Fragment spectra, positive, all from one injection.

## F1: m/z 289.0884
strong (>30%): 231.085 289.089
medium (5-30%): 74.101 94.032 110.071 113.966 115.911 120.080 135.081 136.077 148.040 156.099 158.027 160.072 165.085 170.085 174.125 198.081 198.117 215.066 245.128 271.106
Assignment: No confident match or formula. Elutes at 1.3 min.

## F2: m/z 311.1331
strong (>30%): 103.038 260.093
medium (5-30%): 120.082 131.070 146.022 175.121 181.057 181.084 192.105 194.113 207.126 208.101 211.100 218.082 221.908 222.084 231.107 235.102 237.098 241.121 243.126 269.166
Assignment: Neutral losses: C6H12O6 to 131.070. Small ions: 103.038 C4H7O3+. Elutes at 2.4 min.

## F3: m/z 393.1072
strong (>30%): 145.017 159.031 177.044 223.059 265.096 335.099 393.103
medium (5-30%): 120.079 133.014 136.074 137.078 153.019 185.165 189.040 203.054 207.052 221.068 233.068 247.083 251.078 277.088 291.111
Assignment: Tentative formulas, best first: C13H21N4O8S+ 0.11. Elutes at 3.0 min.

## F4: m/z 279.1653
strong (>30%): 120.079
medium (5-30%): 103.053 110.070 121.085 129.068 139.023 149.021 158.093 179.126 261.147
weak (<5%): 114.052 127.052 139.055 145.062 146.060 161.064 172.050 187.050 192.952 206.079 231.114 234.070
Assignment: Tentative formulas, best first: C10H23N4O5+ 0.08. Elutes at 3.1 min.

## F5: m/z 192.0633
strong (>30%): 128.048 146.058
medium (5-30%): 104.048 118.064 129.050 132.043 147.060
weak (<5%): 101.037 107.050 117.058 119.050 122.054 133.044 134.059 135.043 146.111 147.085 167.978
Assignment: [M+H]+ of C10H9NO3, probably (2-oxo-2,3-dihydro-1H-indol-3-yl)acetic acid, O=C(O)CC1C(O)=Nc2ccccc21. Elutes at 3.1 min.

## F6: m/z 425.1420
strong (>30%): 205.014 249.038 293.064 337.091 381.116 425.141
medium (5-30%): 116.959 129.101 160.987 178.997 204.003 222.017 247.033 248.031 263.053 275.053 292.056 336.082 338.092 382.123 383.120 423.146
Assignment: Reads as iron adduct ion (FeC17H32NO6Na+). Confidence 0.68. Elutes at 3.2 min.

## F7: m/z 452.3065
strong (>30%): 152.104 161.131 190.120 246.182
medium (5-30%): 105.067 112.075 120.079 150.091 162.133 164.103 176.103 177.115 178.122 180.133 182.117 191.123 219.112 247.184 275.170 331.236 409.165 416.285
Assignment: Main product ions: 246.182 C11H24N3O3+, 182.117 C10H16NO2+, 178.122 C11H16NO+, 164.103 C5H14N3O3+, 161.131 C12H17+, 152.104 C4H14N3O3+. Ion formula probably C24H42N3O5+. Confidence 0.70. Elutes at 3.4 min.

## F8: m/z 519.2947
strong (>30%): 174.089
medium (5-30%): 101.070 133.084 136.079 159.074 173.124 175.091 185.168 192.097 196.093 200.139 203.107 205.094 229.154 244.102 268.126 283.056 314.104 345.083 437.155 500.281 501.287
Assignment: Neutral losses: H2O to 501.287. Small ions: 101.070 C4H9N2O+. Elutes at 3.4 min.

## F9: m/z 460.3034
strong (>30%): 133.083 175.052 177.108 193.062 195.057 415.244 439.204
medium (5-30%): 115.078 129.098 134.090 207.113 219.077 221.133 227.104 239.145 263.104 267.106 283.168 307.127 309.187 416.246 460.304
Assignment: Neutral losses: C2H7N to 415.244. Elutes at 3.5 min.

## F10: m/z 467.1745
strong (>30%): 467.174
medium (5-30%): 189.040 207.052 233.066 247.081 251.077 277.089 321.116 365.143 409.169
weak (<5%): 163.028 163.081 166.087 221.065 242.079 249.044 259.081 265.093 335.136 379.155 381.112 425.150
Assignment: Neutral losses: C5H8O4 to 335.136, C6H10O4 to 321.116. Elutes at 3.5 min.

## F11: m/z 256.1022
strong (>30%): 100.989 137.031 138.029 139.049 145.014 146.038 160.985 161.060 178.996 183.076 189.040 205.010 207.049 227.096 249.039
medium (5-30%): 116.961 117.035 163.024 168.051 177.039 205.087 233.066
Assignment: Unknown. Elutes at 3.7 min.

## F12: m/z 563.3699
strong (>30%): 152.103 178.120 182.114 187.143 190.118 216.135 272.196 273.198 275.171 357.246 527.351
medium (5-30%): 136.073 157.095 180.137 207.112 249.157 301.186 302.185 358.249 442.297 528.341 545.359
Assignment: Neutral losses: H2O to 545.359, 2 H2O to 527.351. Elutes at 3.8 min.

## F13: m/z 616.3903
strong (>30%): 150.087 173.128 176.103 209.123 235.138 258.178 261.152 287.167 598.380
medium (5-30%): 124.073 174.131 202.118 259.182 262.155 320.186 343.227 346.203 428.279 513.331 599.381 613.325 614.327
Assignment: Neutral losses: H2O to 598.380. Elutes at 4.0 min.

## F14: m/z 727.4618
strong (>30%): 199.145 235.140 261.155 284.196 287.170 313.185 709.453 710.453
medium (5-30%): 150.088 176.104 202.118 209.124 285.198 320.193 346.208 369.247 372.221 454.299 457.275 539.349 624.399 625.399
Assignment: Tentative formulas, best first: C40H63N4O8+ 0.14. Neutral losses: H2O to 709.453. Elutes at 4.1 min.

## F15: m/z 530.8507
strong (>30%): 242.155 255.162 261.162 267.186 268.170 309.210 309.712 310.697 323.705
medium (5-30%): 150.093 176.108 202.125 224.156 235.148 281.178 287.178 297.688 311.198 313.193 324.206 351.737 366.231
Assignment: Not annotated. Elutes at 4.5 min.

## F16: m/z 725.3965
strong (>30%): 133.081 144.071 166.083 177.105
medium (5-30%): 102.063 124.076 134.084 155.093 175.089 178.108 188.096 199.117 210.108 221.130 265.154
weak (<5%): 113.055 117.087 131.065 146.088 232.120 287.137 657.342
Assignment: Unknown. Elutes at 5.5 min.

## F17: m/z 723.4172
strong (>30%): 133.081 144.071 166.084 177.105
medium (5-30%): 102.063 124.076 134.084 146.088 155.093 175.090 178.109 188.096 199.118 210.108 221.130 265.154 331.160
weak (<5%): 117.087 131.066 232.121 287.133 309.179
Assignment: Unassigned. Elutes at 5.5 min.

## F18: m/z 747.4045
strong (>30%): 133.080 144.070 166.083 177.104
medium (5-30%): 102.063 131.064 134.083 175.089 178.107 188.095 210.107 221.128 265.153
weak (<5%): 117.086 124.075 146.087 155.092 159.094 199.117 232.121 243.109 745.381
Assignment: Unassigned. Elutes at 5.5 min.

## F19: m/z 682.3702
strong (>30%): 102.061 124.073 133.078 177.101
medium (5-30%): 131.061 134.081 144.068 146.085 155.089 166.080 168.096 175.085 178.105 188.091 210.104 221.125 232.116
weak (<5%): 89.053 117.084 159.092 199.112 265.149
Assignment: Not annotated. Elutes at 6.0 min.

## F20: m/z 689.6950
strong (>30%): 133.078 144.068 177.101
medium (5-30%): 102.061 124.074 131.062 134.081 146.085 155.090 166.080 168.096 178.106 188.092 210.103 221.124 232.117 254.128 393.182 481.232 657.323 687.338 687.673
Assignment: Tentative formulas, best first: C45H89N2O2+ 0.09. Elutes at 6.0 min.

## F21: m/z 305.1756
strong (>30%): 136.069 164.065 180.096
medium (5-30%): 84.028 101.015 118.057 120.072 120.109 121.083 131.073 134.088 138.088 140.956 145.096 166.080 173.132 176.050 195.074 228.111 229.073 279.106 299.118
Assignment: Neutral losses: C5H8O4 to 173.132. Small ions: 145.096 C6H13N2O2+. Elutes at 6.2 min.

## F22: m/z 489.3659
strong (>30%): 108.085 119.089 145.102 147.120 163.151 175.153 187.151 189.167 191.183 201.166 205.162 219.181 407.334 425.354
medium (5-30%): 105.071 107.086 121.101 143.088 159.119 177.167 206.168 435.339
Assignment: Neutral losses: CH2O2 + H2O to 425.354. Small ions: 107.086 C8H11+. Elutes at 7.5 min.

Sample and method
Organism or sample type: Homo sapiens
Mass spectrometer: maXis
Study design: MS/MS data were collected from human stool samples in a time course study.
Method: maXis instrument, MS/MS
Material: stool
Study: Human Stool Study from Human Stool
Keywords: Human, Time Course, Stool
MassIVE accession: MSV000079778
